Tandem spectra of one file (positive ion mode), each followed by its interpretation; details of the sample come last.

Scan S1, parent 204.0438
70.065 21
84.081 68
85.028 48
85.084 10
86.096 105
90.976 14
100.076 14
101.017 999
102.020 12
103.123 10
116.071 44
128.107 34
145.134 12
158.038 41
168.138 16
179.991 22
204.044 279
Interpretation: Candidate ion formulas, none certain: C6H10N3O3S+ (score 0.90, explains 62%). The first would be C6H9N3O3S as [M+H]+. Assuming C6H10N3O3S+: peaks explained: 158.038 C5H8N3OS+, 116.071 C5H10NO2+, 101.017 C3H5N2S+, 85.028 C4H5O2+, 84.081 C5H10N+. Elutes at 0.3 min.

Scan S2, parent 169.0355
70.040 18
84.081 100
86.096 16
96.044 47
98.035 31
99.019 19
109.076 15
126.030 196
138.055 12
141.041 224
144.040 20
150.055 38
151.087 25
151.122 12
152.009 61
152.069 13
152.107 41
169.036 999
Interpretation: [M+H]+ of C5H4N4O3; best candidate, uncertain: Uric acid, O=c1[nH]c(=O)c2[nH]c(O)nc2[nH]1. A better scan would help confirm this. Estimated probability 0.52. Elutes at 0.3 min.
Fragment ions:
  169.036 precursor
  141.041 C4H5N4O2+ (CO lost)
  126.030 C4H4N3O2+ (HNCO lost)
  99.019 C3H3N2O2+ (C2H2N2O lost)
  98.035 C3H4N3O+ (C2HNO2 lost)
Possible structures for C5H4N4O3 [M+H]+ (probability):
  Uric acid, O=c1[nH]c(=O)c2[nH]c(O)nc2[nH]1 (52%)
  not listed (48%)

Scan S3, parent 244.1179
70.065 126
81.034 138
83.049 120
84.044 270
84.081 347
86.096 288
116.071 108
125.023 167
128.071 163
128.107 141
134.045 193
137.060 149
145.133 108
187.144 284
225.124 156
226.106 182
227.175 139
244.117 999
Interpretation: Ion formula probably C11H18NO5+. Estimated probability 0.90. Elutes at 0.4 min.
Fragment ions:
  244.117 precursor
  137.060 C8H9O2+
  134.045 C4H8NO4+
  128.107 C7H14NO+
  128.071 C6H10NO2+
  125.023 C6H5O3+
  116.071 C5H10NO2+
  86.096 C5H12N+
  84.081 C5H10N+
  84.044 C4H6NO+
  83.049 C5H7O+
  81.034 C5H5O+
  70.065 C4H8N+

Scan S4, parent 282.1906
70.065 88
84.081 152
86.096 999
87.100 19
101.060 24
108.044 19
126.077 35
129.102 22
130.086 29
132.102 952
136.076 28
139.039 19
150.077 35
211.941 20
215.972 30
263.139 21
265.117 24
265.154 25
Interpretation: Ion C12H28NO6+, likely [M+H]+ of C12H27NO6; structure open. A better scan would help confirm this. Estimated probability 0.78. Elutes at 0.4 min.
Fragment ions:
  132.102 C6H14NO2+
  86.096 C5H12N+
  84.081 C5H10N+
  70.065 C4H8N+
Possible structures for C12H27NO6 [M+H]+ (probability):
  OCCOCCOCCOCCN(CCO)CCO (13%)
  OCCOCCNCCOCCOCCOCCO (5%)
  not listed (82%)

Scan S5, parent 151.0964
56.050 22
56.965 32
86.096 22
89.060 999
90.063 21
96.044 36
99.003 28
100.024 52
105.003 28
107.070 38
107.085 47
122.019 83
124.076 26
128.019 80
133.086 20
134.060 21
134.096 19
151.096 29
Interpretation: Ion C6H15O4+, likely [M+H]+ of C6H14O4; structure open. A better scan would help confirm this. Estimated probability 0.92. Elutes at 0.4 min.
Fragment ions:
  151.096 precursor
  89.060 C4H9O2+ (C2H6O2 lost)
Possible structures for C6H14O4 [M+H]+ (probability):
  Triethylene glycol, OCCOCCOCCO (41%)
  not listed (59%)

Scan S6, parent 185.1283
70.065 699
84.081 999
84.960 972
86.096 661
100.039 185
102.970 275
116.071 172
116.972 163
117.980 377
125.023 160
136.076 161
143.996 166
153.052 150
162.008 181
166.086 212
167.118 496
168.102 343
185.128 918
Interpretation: Ion C9H17N2O2+, likely [M+H]+ of C9H16N2O2; structure open. Estimated probability 0.75. Elutes at 0.4 min.
Fragment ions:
  185.128 precursor
  168.102 C9H14NO2+ (NH3 lost)
  167.118 C9H15N2O+ (H2O lost)
  136.076 C8H10NO+ (CH7NO lost)
  116.071 C5H10NO2+ (C4H7N lost)
  100.039 C4H6NO2+ (C5H11N lost)
  86.096 C5H12N+ (C4H5NO2 lost)
  84.081 C5H10N+
  70.065 C4H8N+

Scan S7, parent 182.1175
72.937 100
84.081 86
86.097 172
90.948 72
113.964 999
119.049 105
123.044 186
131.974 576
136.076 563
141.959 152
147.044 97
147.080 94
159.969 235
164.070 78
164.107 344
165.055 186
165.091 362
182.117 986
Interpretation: Ion C10H16NO2+, likely [M+H]+ of C10H15NO2; structure open. Elutes at 0.4 min.

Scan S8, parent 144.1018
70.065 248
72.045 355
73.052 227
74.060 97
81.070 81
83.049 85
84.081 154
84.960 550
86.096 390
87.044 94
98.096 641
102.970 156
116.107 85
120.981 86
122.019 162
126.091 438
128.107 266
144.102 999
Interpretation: Ion formula probably C7H14NO2+. Estimated probability 0.81. Elutes at 0.5 min.
Fragment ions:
  144.102 precursor
  126.091 C7H12NO+ (H2O lost)
  116.107 C6H14NO+ (CO lost)
  98.096 C6H12N+ (CH2O2 lost)
  87.044 C4H7O2+ (C3H7N lost)
  86.096 C5H12N+ (C2H2O2 lost)
  84.081 C5H10N+ (C2H4O2 lost)
  83.049 C5H7O+ (C2H7NO lost)
  81.070 C6H9+ (CH5NO2 lost)
  74.060 C3H8NO+ (C4H6O lost)
  72.045 C3H6NO+ (C4H8O lost)
  70.065 C4H8N+ (C3H6O2 lost)

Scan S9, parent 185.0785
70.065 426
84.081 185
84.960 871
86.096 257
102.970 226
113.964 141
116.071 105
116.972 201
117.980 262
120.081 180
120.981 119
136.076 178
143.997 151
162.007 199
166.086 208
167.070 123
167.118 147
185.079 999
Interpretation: Low-mass fragments fit 120.081 C8H10N+, 116.071 C5H10NO2+. Often a marker: 120.081 (phenylalanine immonium); isomers are possible. Elutes at 0.5 min.

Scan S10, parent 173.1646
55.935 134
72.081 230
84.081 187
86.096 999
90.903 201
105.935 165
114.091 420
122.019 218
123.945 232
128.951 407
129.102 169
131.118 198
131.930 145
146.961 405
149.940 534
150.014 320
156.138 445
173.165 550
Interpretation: Ion C9H21N2O+, likely [M+H]+ of C9H20N2O; structure open. Elutes at 0.5 min.

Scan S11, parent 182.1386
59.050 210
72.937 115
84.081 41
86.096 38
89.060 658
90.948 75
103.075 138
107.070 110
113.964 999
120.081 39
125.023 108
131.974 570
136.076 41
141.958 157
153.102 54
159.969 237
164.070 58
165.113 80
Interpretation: Ion C7H20NO4+, likely [M+NH4]+ of C7H16O4; structure open. Much of the strong signal is not assigned to this ion. Elutes at 0.5 min.

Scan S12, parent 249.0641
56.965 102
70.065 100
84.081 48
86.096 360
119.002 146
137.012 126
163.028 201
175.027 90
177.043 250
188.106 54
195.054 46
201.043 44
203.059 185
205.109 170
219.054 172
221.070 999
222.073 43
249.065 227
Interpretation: Probably not a sample metabolite as such: calcium adduct ion, CaC8H17O6+. Estimated probability 0.88. Elutes at 0.6 min.

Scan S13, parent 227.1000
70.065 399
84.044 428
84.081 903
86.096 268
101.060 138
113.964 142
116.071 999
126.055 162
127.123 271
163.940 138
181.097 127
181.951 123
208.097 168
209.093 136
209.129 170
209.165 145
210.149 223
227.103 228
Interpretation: Low-mass fragments fit 127.123 C7H15N2+, 116.071 C5H10NO2+, 101.060 C5H9O2+, 86.096 C5H12N+, 84.081 C5H10N+, 84.044 C4H6NO+, 70.065 C4H8N+. Often a marker: 86.096 (leucine or isoleucine immonium), 84.081 (lysine or pipecolate immonium), 84.044 (glutamate or glutamine fragment); isomers are possible. Elutes at 0.6 min.

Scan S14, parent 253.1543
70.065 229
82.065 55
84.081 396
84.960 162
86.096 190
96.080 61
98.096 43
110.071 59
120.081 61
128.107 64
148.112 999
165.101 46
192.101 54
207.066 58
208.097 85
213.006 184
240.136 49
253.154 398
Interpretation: Ion formula probably C13H21N2O3+. Another ion of the same compound would help confirm this. Estimated probability 0.84. Elutes at 0.6 min.
Fragment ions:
  253.154 precursor
  208.097 C11H14NO3+ (C2H7N lost)
  192.101 C11H14NO2+ (C2H7NO lost)
  148.112 C10H14N+
  128.107 C7H14NO+
  120.081 C8H10N+
  98.096 C6H12N+
  96.080 C6H10N+
  86.096 C5H12N+
  84.081 C5H10N+
  82.065 C5H8N+
  70.065 C4H8N+

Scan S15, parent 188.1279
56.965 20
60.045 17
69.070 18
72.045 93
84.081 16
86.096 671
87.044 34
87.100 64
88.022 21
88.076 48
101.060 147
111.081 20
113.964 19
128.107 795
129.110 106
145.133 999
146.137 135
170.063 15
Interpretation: Ion C9H18NO3+, likely [M+H]+ of C9H17NO3; structure open. A better scan would help confirm this. Estimated probability 0.77. Elutes at 0.7 min.
Fragment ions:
  128.107 C7H14NO+ (C2H4O2 lost)
  101.060 C5H9O2+ (C4H9NO lost)
  88.076 C4H10NO+
  86.096 C5H12N+
  72.045 C3H6NO+

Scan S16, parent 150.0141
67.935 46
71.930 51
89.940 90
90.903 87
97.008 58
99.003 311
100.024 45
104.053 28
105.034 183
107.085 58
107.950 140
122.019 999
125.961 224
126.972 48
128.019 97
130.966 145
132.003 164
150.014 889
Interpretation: Precursor loses H2O to 132.003, CO to 122.019. Elutes at 0.7 min.

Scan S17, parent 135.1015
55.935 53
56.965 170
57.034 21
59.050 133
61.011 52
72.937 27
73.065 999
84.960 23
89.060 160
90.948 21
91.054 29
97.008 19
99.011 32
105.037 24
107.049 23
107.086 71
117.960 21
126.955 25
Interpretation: [M+H]+ of C6H14O3, probably 2-(2-Ethoxyethoxy)ethanol, CCOCCOCCO. Likely class: Organooxygen compounds. A better scan would help confirm this. Estimated probability 0.76. Elutes at 0.7 min.
Fragment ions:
  89.060 C4H9O2+ (C2H6O lost)
  73.065 C4H9O+ (C2H6O2 lost)
  59.050 C3H7O+ (C3H8O2 lost)
Possible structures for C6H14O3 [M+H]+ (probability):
  2-(2-Ethoxyethoxy)ethanol, CCOCCOCCO (76%)
  not listed (24%)

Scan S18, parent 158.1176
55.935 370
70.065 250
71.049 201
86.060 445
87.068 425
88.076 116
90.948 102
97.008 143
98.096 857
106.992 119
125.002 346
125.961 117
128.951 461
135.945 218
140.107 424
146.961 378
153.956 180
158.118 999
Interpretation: Ion C8H16NO2+, likely [M+H]+ of C8H15NO2; structure open. Estimated probability 0.71. Elutes at 0.7 min.
Fragment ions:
  158.118 precursor
  140.107 C8H14NO+ (H2O lost)
  98.096 C6H12N+ (C2H4O2 lost)
  88.076 C4H10NO+ (C4H6O lost)
  86.060 C4H8NO+ (C4H8O lost)
  71.049 C4H7O+ (C4H9NO lost)
  70.065 C4H8N+ (C4H8O2 lost)

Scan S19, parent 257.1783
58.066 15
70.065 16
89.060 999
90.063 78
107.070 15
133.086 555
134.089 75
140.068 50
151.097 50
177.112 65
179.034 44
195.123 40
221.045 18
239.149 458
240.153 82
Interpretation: [M+NH4]+ of C10H22O6, probably pentaethylene glycol, OCCOCCOCCOCCOCCO. The selected precursor is its M+1 isotope peak. Estimated probability 0.77. Elutes at 0.8 min.

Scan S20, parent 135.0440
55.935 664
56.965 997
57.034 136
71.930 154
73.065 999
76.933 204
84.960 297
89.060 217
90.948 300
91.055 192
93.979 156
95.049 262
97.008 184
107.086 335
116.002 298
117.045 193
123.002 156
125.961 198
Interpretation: The ion is C8H7O2+. A better scan would help confirm this. Elutes at 0.8 min.

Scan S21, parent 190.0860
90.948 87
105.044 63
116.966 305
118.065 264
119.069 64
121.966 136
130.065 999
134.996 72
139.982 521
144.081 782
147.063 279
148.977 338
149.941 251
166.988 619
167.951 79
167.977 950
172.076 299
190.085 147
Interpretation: Ion C11H12NO2+, likely [M+H]+ of C11H11NO2; structure open. Much of the strong signal is not assigned to this ion. Elutes at 0.8 min.

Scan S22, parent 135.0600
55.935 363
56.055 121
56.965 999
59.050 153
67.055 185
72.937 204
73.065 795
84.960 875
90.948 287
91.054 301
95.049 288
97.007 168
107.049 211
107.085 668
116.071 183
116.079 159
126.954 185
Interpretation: Low-mass fragments fit 73.065 C4H9O+, 59.050 C3H7O+. Elutes at 0.8 min.

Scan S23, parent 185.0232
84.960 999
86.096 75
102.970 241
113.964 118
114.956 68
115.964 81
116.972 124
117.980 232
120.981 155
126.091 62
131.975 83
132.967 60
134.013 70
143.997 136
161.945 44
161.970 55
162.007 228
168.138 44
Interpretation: Likely inorganic or metal-containing ion. Estimated probability 0.80. Elutes at 0.9 min.

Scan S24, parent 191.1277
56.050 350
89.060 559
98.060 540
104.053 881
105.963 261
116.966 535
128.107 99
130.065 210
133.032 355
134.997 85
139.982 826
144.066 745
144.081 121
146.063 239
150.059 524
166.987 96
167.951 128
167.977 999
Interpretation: The ion is C9H19O4+. A better scan would help confirm this. Much of the strong signal is not assigned to this ion. Elutes at 0.9 min.

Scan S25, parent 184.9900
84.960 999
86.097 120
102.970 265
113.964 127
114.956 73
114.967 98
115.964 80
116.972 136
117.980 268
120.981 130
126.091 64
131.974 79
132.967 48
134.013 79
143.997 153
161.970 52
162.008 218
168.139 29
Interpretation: Likely inorganic or metal-containing ion. Estimated probability 0.80. Elutes at 0.9 min.

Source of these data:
Species: Homo sapiens
Acquired on: Q Exactive
Extract: 80% methanol
Material: saliva
Time: 16:00 h
Study: SEED - Saliva Dataset
